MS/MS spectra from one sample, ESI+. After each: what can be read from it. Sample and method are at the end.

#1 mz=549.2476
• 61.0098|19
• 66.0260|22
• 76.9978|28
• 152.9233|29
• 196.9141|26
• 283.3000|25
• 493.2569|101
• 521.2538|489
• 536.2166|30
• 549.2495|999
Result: Precursor loses CO to 521.2538. Tentative formulas, best first: C20H41N2O15+ 0.11. Eluted at 511 s.

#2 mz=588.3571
• 69.0337|66 C4H5O+
• 70.0652|111
• 86.0963|86
• 87.0442|220 C4H7O2+
• 89.0596|999 C4H9O2+
• 90.9617|62
• 99.0439|128 C5H7O2+
• 101.0709|87
• 111.0440|111 C6H7O2+
• 133.0861|371 C6H13O3+
• 155.0704|130 C8H11O3+
• 195.1927|69
• 279.0289|50
• 372.3308|63
Result: Likely formula C26H50O13 ([M+NH4]+, ion C26H54NO13+). Eluted at 196 s.

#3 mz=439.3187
• 62.0603|204
• 95.0855|298 C7H11+
• 107.0858|216 C8H11+
• 109.1010|228 C8H13+
• 135.1169|225 C10H15+
• 149.1325|215 C11H17+
• 187.1481|223 C14H19+
• 189.1271|245 C13H17O+
• 189.1639|192 C14H21+
• 191.1431|205 C13H19O+
• 203.1792|808 C15H23+
• 297.2425|999 C18H33O3+ (loss of C11H10)
• 298.2456|494
• 357.1481|179
Result: Ion formula probably C29H43O3+. Eluted at 370 s.

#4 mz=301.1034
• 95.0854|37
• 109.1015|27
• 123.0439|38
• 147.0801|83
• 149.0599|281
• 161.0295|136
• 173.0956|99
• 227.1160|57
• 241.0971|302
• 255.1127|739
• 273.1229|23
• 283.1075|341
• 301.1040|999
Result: Ion formula probably C15H18NaO5+. Another ion of the same compound would help confirm this. Some main peaks are unassigned, so the spectrum may be mixed. Eluted at 252 s.

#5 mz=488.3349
• 70.0652|146 C4H8N+
• 71.1040|32
• 146.9279|43
• 161.1318|53 C12H17+
• 271.2053|499 C19H27O+
• 307.7343|34
• 381.2798|370 C26H37O2+ (loss of C3H9NO3)
• 392.2915|38
• 410.3060|340 C27H40NO2+ (loss of C2H6O3)
• 428.3157|999 C27H42NO3+ (loss of C2H4O2)
• 470.3299|64
• 488.3353|203 C29H46NO5+ precursor
Result: Likely formula C29H45NO5 ([M+H]+, ion C29H46NO5+). Class: Steroids and steroid derivatives. Eluted at 297 s.

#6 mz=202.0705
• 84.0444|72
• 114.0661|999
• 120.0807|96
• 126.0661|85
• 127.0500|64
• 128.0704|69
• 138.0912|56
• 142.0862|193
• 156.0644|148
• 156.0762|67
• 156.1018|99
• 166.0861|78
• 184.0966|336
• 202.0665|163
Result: Ion formula probably C8H12NO5+. The call may need more than this one scan. Eluted at 41 s.

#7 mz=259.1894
• 55.0547|77 C4H7+
• 57.0702|285 C4H9+
• 71.0856|312 C5H11+ (loss of C9H16O4)
• 83.0491|68 C5H7O+ (loss of C9H20O3)
• 101.0597|663 C5H9O2+ (loss of C9H18O2)
• 111.0440|818 C6H7O2+ (loss of C8H20O2)
• 113.0710|64
• 129.0546|999 C6H9O3+ (loss of C8H18O)
• 147.0651|498 C6H11O4+ (loss of C8H16)
• 149.0126|90
• 177.0066|126
Result: [M+H]+ of C14H26O4; probably Mono(2-ethylhexyl) adipate, CCCCC(CC)COC(=O)CCCCC(=O)O or a near isomer. Class: Fatty Acyls. Eluted at 405 s.
Ranked candidates for C14H26O4 [M+H]+: 40% Mono(2-ethylhexyl) adipate, CCCCC(CC)COC(=O)CCCCC(=O)O; 4% Diisobutyl adipate, CC(C)COC(=O)CCCCC(=O)OCC(C)C; 56% not listed

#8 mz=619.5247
• 172.8164|37
• 297.7690|35
• 323.2556|999 C18H36NaO3+
• 443.4628|48
• 619.5269|579 C37H72NaO5+ precursor
Result: Ion formula probably C37H72NaO5+. Eluted at 603 s.

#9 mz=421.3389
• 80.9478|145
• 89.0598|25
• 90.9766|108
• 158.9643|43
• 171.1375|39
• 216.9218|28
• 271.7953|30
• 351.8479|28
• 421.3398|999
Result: Fragments with one fitting formula: 171.1375 C10H19O2+, 89.0598 C4H9O2+. Often a marker: 89.0598 (polyethylene glycol unit); isomers are possible. Eluted at 493 s.

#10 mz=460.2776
• 89.0598|56
• 120.9662|115
• 145.9977|100 C2H6NNaO3P+
• 176.9923|774 C3H7NaO5P+
• 195.0029|85 C3H9NaO6P+
• 337.2715|81 C19H38NaO3+ (loss of C2H6NO3P)
• 399.2267|123 C19H37NaO5P+ (loss of C2H7NO)
• 417.2371|999 C19H39NaO6P+ (loss of C2H5N)
Result: Tentatively the lipid LPE O-16:1 (C21H44NO6P, [M+Na]+). Eluted at 430 s.

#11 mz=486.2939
• 89.0599|33
• 120.9659|119
• 145.9981|108 C2H6NNaO3P+
• 176.9925|752 C3H7NaO5P+
• 195.0026|101 C3H9NaO6P+
• 363.2857|93 C21H40NaO3+ (loss of C2H6NO3P)
• 425.2419|141 C21H39NaO5P+ (loss of C2H7NO)
• 443.2531|999 C21H41NaO6P+ (loss of C2H5N)
Result: Probably LPE O-18:2, C23H46NO6P, as [M+Na]+. Eluted at 441 s.

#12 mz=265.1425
• 123.0808|284 C8H11O+ (loss of C7H10O3)
• 149.0121|397
• 151.0757|150 C9H11O2+ (loss of C6H10O2)
• 165.0910|385 C10H13O2+ (loss of C5H8O2)
• 167.1066|649 C10H15O2+ (loss of C5H6O2)
• 175.1125|151 C12H15O+ (loss of C3H6O3)
• 179.0155|555
• 181.0124|351
• 201.0720|999
• 201.1272|789 C14H17O+ (loss of CH2O2 + H2O)
• 219.1373|751 C14H19O2+ (loss of CH2O2)
• 229.1223|441 C15H17O2+ (loss of 2 H2O)
• 247.1330|934 C15H19O3+ (loss of H2O)
• 265.1421|681 C15H21O4+ precursor
Result: Ion formula C15H21O4+; adduct and structure open. Eluted at 243 s.

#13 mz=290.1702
• 60.0449|32
• 86.0964|235 C5H12N+
• 87.0554|30
• 135.0233|145
• 143.1176|87 C7H15N2O+ (loss of C5H9NO4)
• 149.0121|30
• 153.0344|95
• 173.1284|999 C8H17N2O2+ (loss of C4H7NO3)
• 249.0408|113
• 272.1133|44
Result: Likely formula C12H23N3O5 ([M+H]+, ion C12H24N3O5+). This scan alone may not settle the call. Eluted at 144 s.

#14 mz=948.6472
• 319.2407|85
• 337.2522|312 C24H33O+
• 412.2841|999 C26H38NO3+
• 430.2947|320 C26H40NO4+
• 448.3063|50 C26H42NO5+
• 466.3163|42 C26H44NO6+
Result: Tentatively glycocholic acid, CC(CCC(=O)NCC(=O)O)C1CCC2C3C(O)CC4CC(O)CCC4(C)C3CC(O)C12C (C26H43NO6, [2M+NH4]+). Class: Steroids and steroid derivatives. Another ion of the same compound would help confirm this. Eluted at 302 s.

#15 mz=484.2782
• 53.0362|74
• 89.0598|123
• 156.0994|82 C6H15NNaO2+
• 176.9924|760 C3H7NaO5P+
• 217.0493|93
• 298.9228|75
• 302.7423|75
• 441.2374|999 C21H39NaO6P+ (loss of C2H5N)
Result: Probably LPE O-18:3, C23H44NO6P, as [M+Na]+. Eluted at 413 s.

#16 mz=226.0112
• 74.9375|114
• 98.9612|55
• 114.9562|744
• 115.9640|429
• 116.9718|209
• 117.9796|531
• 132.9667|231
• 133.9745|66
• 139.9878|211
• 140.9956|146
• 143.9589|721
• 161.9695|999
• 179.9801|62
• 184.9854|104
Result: Likely inorganic or metal-containing ion. Eluted at 720 s.

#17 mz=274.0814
• 113.0706|20
• 120.0805|17
• 122.1011|15
• 187.0508|27 C10H7N2O2+ (loss of C3H5NO2)
• 210.1486|15
• 214.1435|23
• 215.0819|32 C12H11N2O2+ (loss of CHNO2)
• 227.1171|20
• 228.1592|18
• 230.0561|242 C11H8N3O3+ (loss of C2H4O)
• 274.0813|999 C13H12N3O4+ precursor
Result: Likely formula C13H11N3O4 ([M+H]+, ion C13H12N3O4+). Eluted at 173 s.
Ranked candidates for C13H11N3O4 [M+H]+: 11% Nc1c2c(nc3ccc(OCCO)cc13)C(=O)NC2=O (in silico); 89% not listed

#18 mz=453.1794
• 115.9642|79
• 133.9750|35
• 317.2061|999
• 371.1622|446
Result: Tentative formulas, best first: C18H34N2O7PS+ 0.08. Eluted at 493 s.

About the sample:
Organism or sample type: Pan troglodytes
Mass spectrometer: Q Exactive
This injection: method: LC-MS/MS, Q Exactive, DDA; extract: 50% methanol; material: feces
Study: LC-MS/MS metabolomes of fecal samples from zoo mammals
Tags: Feces
